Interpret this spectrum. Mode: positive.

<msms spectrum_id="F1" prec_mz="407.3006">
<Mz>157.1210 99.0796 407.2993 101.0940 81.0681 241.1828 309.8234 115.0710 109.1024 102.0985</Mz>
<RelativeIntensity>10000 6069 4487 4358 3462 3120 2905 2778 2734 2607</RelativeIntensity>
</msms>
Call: Ion formula probably C21H43O7+. Much of the strong signal is not assigned to this ion. Eluted at 5.1 min.

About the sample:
Organism: Homo sapiens
MS platform: maXis
Material: skin swab, Armpit
Method: C18 positive ESI, maXis Q-TOF
Time: week 6
Clinical group: healthy
Treatment: common beauty products applied
Dataset: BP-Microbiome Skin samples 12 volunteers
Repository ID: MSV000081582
